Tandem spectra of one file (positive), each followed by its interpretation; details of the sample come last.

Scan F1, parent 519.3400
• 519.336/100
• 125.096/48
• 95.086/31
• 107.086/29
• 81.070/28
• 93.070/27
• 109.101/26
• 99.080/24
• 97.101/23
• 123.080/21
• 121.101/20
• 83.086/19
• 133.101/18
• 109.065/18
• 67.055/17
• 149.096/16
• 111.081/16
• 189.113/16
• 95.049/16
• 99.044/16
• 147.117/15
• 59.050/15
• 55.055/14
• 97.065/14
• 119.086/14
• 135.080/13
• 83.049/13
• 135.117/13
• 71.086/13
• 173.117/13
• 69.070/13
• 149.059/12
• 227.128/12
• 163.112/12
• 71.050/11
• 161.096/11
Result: Low-mass fragments fit 163.112 C11H15O+, 147.117 C11H15+, 135.117 C10H15+, 133.101 C10H13+, 119.086 C9H11+, 111.081 C7H11O+, 109.101 C8H13+, 109.065 C7H9O+, 107.086 C8H11+, 99.044 C5H7O2+, 97.101 C7H13+, 97.065 C6H9O+, 95.086 C7H11+, 95.049 C6H7O+, 93.070 C7H9+, 83.086 C6H11+, 83.049 C5H7O+, 81.070 C6H9+, 71.086 C5H11+, 71.050 C4H7O+, 69.070 C5H9+, 67.055 C5H7+, 59.050 C3H7O+, 55.055 C4H7+. No confident formula. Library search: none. tR 3.8 min.

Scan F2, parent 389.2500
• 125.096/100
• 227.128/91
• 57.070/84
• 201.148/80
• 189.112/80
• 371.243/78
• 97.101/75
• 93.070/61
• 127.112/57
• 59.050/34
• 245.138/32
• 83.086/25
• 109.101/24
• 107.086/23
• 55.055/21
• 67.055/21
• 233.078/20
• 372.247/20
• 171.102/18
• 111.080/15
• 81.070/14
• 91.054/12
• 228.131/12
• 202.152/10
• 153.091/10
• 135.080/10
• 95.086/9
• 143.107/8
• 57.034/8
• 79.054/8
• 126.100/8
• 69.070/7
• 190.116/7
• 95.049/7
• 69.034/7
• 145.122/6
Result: Best ion formula, uncertain: C20H37O7+. tR 3.8 min.
Peak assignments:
55.055 C4H7+
57.034 C3H5O+
57.070 C4H9+
59.050 C3H7O+
67.055 C5H7+
69.034 C4H5O+
69.070 C5H9+
79.054 C6H7+
81.070 C6H9+
83.086 C6H11+
91.054 C7H7+
93.070 C7H9+
95.049 C6H7O+
95.086 C7H11+
97.101 C7H13+
107.086 C8H11+
109.101 C8H13+
111.080 C7H11O+
127.112 C8H15O+
143.107 C8H15O2+
145.122 C8H17O2+
153.091 C9H13O2+
171.102 C9H15O3+
189.112 C9H17O4+
201.148 C11H21O3+
227.128 C12H19O4+
245.138 C12H21O5+
371.243 C20H35O6+ (loss of H2O)

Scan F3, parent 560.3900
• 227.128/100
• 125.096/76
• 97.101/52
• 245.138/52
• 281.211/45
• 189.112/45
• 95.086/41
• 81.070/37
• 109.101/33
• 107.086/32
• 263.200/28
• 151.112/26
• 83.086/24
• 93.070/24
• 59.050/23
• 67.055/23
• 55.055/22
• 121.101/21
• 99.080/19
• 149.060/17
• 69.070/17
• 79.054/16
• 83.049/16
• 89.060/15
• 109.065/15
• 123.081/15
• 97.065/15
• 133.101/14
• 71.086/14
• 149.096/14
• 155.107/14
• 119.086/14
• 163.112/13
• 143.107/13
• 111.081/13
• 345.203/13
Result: Low-mass fragments fit 155.107 C9H15O2+, 151.112 C10H15O+, 149.096 C10H13O+, 133.101 C10H13+, 119.086 C9H11+, 109.101 C8H13+, 107.086 C8H11+, 97.101 C7H13+, 95.086 C7H11+, 93.070 C7H9+, 89.060 C4H9O2+, 83.086 C6H11+, 83.049 C5H7O+, 81.070 C6H9+, 79.054 C6H7+, 71.086 C5H11+, 69.070 C5H9+, 67.055 C5H7+, 59.050 C3H7O+, 55.055 C4H7+. Commonly read as 89.060 (polyethylene glycol unit), though other structures fit. Tentative formulas, best first: C28H54N3O8+ (100% of fragment height). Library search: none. tR 4.0 min.

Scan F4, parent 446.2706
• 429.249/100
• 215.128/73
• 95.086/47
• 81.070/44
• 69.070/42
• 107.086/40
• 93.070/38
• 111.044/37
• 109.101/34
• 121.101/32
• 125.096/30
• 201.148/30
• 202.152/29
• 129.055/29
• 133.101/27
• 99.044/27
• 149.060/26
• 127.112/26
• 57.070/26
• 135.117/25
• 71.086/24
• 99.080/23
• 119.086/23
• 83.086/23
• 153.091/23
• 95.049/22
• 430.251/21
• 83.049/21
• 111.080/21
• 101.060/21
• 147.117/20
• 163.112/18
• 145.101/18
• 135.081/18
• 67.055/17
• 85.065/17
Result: Low-mass fragments fit 147.117 C11H15+, 145.101 C11H13+, 135.117 C10H15+, 133.101 C10H13+, 127.112 C8H15O+, 119.086 C9H11+, 109.101 C8H13+, 107.086 C8H11+, 101.060 C5H9O2+, 95.086 C7H11+, 93.070 C7H9+, 85.065 C5H9O+, 83.086 C6H11+, 83.049 C5H7O+, 81.070 C6H9+, 71.086 C5H11+, 69.070 C5H9+, 67.055 C5H7+, 57.070 C4H9+. No confident formula. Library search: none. tR 4.1 min.

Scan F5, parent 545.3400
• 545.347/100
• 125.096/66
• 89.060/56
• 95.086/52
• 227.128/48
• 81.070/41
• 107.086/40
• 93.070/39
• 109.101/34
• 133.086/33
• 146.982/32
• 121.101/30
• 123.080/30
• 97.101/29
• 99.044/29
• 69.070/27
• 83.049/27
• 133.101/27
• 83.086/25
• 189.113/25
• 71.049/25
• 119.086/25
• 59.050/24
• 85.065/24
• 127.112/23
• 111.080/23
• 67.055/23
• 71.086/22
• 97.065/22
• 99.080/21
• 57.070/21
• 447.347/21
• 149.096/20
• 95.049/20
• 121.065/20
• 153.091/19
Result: Low-mass fragments fit 149.096 C10H13O+, 133.101 C10H13+, 133.086 C6H13O3+, 119.086 C9H11+, 109.101 C8H13+, 107.086 C8H11+, 97.101 C7H13+, 95.086 C7H11+, 95.049 C6H7O+, 93.070 C7H9+, 89.060 C4H9O2+, 85.065 C5H9O+, 83.086 C6H11+, 83.049 C5H7O+, 81.070 C6H9+, 71.086 C5H11+, 71.049 C4H7O+, 69.070 C5H9+, 67.055 C5H7+, 59.050 C3H7O+, 57.070 C4H9+. Commonly read as 133.086 (polyethylene glycol unit), 89.060 (polyethylene glycol unit), though other structures fit. No confident formula. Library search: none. tR 4.1 min.

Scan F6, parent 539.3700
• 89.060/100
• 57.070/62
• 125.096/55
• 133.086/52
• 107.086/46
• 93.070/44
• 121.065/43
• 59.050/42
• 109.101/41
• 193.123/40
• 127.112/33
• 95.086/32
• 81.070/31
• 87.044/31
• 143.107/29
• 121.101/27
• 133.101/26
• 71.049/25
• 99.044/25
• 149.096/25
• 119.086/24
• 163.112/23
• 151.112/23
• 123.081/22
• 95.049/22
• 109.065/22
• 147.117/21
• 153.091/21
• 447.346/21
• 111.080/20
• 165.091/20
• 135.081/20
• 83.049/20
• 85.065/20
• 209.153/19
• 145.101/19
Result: Low-mass fragments fit 163.112 C11H15O+, 151.112 C10H15O+, 149.096 C10H13O+, 147.117 C11H15+, 145.101 C11H13+, 133.101 C10H13+, 119.086 C9H11+, 109.101 C8H13+, 109.065 C7H9O+, 107.086 C8H11+, 95.086 C7H11+, 93.070 C7H9+, 89.060 C4H9O2+, 87.044 C4H7O2+, 83.049 C5H7O+, 81.070 C6H9+, 71.049 C4H7O+, 59.050 C3H7O+, 57.070 C4H9+. Commonly read as 89.060 (polyethylene glycol unit), though other structures fit. Tentative formulas, best first: C27H56O8P+ (100% of fragment height); C29H51N2O7+ (100% of fragment height). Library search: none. tR 4.1 min.

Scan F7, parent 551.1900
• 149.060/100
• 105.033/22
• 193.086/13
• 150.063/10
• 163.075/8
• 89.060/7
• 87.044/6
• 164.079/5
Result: Composition C30H31O10+; not identified further. Class: Benzene and substituted derivatives. A better scan would help confirm this. Estimated probability 0.96. tR 4.2 min.
Peak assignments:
87.044 C4H7O2+
89.060 C4H9O2+
105.033 C7H5O+
149.060 C9H9O2+
163.075 C10H11O2+
193.086 C11H13O3+

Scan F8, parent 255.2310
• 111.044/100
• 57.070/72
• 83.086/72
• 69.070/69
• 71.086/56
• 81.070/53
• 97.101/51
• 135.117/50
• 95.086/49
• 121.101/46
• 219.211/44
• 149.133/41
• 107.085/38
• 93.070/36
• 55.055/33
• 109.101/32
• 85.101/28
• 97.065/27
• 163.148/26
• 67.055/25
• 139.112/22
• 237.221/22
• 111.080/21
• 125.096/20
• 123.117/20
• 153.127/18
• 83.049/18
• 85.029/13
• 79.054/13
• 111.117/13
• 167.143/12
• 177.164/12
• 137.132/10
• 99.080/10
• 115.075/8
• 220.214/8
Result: Composition C16H31O2+; not identified further. Class: Fatty Acyls. Estimated probability 1.00. tR 4.2 min.
Peak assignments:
55.055 C4H7+
57.070 C4H9+
67.055 C5H7+
69.070 C5H9+
71.086 C5H11+
79.054 C6H7+
81.070 C6H9+
83.049 C5H7O+
83.086 C6H11+
85.029 C4H5O2+
85.101 C6H13+
93.070 C7H9+
95.086 C7H11+
97.065 C6H9O+
97.101 C7H13+
99.080 C6H11O+
107.085 C8H11+
109.101 C8H13+
111.080 C7H11O+
111.117 C8H15+
115.075 C6H11O2+
123.117 C9H15+
135.117 C10H15+
137.132 C10H17+
139.112 C9H15O+
153.127 C10H17O+
167.143 C11H19O+ (loss of C5H12O)
177.164 C13H21+ (loss of C3H10O2)
219.211 C16H27+ (loss of 2 H2O)
237.221 C16H29O+ (loss of H2O)

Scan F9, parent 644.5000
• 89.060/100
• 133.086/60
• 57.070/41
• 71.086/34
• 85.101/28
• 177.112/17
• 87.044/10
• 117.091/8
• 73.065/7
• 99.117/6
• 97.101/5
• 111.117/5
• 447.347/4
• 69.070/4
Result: Low-mass fragments fit 111.117 C8H15+, 99.117 C7H15+, 97.101 C7H13+, 89.060 C4H9O2+, 87.044 C4H7O2+, 85.101 C6H13+, 73.065 C4H9O+, 71.086 C5H11+, 57.070 C4H9+. Commonly read as 89.060 (polyethylene glycol unit), though other structures fit. No confident formula. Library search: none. tR 4.3 min.

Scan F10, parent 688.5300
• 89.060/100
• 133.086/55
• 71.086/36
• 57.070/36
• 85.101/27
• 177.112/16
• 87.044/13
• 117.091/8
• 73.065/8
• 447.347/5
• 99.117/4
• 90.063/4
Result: Low-mass fragments fit 89.060 C4H9O2+, 87.044 C4H7O2+, 85.101 C6H13+, 73.065 C4H9O+, 71.086 C5H11+, 57.070 C4H9+. Commonly read as 89.060 (polyethylene glycol unit), though other structures fit. No confident formula. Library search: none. tR 4.4 min.

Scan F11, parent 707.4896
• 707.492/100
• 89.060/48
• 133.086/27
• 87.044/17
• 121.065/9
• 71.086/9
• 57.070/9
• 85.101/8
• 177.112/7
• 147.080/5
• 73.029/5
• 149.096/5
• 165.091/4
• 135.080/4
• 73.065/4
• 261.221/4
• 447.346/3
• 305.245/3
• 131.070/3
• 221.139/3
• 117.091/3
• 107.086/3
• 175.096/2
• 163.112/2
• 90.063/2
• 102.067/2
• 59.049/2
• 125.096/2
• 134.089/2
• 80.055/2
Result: Likely formula C35H72O12 ([M+Na]+, ion C35H72NaO12+). Class: Organooxygen compounds. This ion alone may not settle the call. Estimated probability 0.89. tR 4.5 min.
Peak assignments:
57.070 C4H9+
59.049 C3H7O+
71.086 C5H11+
73.029 C3H5O2+
73.065 C4H9O+
85.101 C6H13+
87.044 C4H7O2+
89.060 C4H9O2+
107.086 C8H11+
117.091 C6H13O2+
121.065 C8H9O+
131.070 C6H11O3+
133.086 C6H13O3+
147.080 C10H11O+
149.096 C10H13O+
163.112 C11H15O+
165.091 C10H13O2+
175.096 C8H15O4+
177.112 C8H17O4+
221.139 C10H21O5+
261.221 C18H29O+
707.492 precursor

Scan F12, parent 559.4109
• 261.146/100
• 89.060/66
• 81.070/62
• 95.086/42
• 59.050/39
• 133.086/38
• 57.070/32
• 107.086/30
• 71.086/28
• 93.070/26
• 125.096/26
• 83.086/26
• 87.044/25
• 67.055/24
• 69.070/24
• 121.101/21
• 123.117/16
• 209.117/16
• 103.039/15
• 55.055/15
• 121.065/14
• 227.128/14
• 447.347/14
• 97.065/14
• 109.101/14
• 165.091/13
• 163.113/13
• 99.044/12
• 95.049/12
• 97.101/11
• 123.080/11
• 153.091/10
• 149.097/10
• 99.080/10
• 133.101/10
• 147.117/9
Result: Low-mass fragments fit 149.097 C10H13O+, 147.117 C11H15+, 133.101 C10H13+, 133.086 C6H13O3+, 123.117 C9H15+, 109.101 C8H13+, 107.086 C8H11+, 103.039 C4H7O3+, 97.101 C7H13+, 97.065 C6H9O+, 95.086 C7H11+, 93.070 C7H9+, 89.060 C4H9O2+, 87.044 C4H7O2+, 83.086 C6H11+, 81.070 C6H9+, 71.086 C5H11+, 69.070 C5H9+, 67.055 C5H7+, 59.050 C3H7O+, 57.070 C4H9+, 55.055 C4H7+. Commonly read as 133.086 (polyethylene glycol unit), 89.060 (polyethylene glycol unit), though other structures fit. No confident formula. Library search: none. tR 4.9 min.

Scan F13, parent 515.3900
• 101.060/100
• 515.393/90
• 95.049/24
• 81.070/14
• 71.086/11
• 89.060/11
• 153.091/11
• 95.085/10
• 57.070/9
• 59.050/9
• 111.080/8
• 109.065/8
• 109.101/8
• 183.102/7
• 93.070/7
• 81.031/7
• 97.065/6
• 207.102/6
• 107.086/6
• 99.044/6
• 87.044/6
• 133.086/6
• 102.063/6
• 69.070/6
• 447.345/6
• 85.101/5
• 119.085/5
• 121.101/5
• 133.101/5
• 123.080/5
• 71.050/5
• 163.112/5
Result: Tentatively CCCCCCCCCCCCCCCOCCOCCOCCOCCOCCOCCO or a related isomer (C27H56O7, [M+Na]+). Class: Organooxygen compounds. This ion alone may not settle the call. Estimated probability 0.51. tR 4.9 min.
Peak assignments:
57.070 C4H9+
59.050 C3H7O+
69.070 C5H9+
71.050 C4H7O+
71.086 C5H11+
81.031 C3H6NaO+
81.070 C6H9+
85.101 C6H13+
87.044 C4H7O2+
93.070 C7H9+
95.049 C6H7O+
95.085 C7H11+
97.065 C6H9O+
99.044 C5H7O2+
101.060 C5H9O2+
107.086 C8H11+
109.065 C7H9O+
109.101 C8H13+
111.080 C7H11O+
119.085 C9H11+
133.101 C10H13+
153.091 C9H13O2+
163.112 C11H15O+
183.102 C10H15O3+
515.393 precursor

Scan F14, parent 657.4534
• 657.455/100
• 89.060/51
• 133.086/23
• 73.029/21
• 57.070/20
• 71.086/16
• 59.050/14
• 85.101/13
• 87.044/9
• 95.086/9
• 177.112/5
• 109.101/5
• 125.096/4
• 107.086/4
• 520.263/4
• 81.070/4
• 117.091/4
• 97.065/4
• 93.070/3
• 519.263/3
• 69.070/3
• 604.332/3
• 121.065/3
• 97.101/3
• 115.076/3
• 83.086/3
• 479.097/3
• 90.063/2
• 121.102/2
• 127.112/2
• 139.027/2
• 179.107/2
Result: Low-mass fragments fit 121.065 C8H9O+, 115.076 C6H11O2+, 109.101 C8H13+, 107.086 C8H11+, 97.101 C7H13+, 97.065 C6H9O+, 95.086 C7H11+, 93.070 C7H9+, 89.060 C4H9O2+, 87.044 C4H7O2+, 85.101 C6H13+, 83.086 C6H11+, 81.070 C6H9+, 73.029 C3H5O2+, 71.086 C5H11+, 69.070 C5H9+, 59.050 C3H7O+, 57.070 C4H9+. Commonly read as 89.060 (polyethylene glycol unit), though other structures fit. No confident formula. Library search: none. tR 5.2 min.

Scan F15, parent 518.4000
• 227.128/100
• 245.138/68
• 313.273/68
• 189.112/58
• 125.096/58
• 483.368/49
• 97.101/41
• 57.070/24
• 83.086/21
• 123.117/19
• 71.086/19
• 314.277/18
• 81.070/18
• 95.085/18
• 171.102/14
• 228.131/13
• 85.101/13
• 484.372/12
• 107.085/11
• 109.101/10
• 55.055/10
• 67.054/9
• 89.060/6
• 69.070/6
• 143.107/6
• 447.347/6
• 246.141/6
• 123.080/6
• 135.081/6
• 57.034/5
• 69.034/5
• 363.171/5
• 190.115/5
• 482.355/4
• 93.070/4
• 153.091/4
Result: Low-mass fragments fit 143.107 C8H15O2+, 123.117 C9H15+, 109.101 C8H13+, 107.085 C8H11+, 97.101 C7H13+, 95.085 C7H11+, 89.060 C4H9O2+, 85.101 C6H13+, 83.086 C6H11+, 81.070 C6H9+, 71.086 C5H11+, 69.070 C5H9+, 67.054 C5H7+, 57.070 C4H9+, 57.034 C3H5O+, 55.055 C4H7+. No confident formula. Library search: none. tR 5.3 min.

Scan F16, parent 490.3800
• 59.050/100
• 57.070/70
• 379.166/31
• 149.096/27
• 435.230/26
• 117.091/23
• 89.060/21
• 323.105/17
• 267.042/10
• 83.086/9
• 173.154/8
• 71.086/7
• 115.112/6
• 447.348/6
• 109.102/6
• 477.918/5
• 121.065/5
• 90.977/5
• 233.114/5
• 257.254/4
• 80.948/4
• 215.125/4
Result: Low-mass fragments fit 149.096 C10H13O+, 121.065 C8H9O+, 115.112 C7H15O+, 109.102 C8H13+, 89.060 C4H9O2+, 83.086 C6H11+, 71.086 C5H11+, 59.050 C3H7O+, 57.070 C4H9+. Commonly read as 89.060 (polyethylene glycol unit), though other structures fit. No confident formula. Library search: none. tR 5.5 min.

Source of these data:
Organism or sample type: Homo sapiens
Instrument: Q Exactive
Study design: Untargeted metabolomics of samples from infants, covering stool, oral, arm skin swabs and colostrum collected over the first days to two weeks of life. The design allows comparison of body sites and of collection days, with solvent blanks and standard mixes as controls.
Time: day 5
Extract: ethanol-water (9:1)
Method: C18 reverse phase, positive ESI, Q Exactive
Material: oral cavity swab
Repository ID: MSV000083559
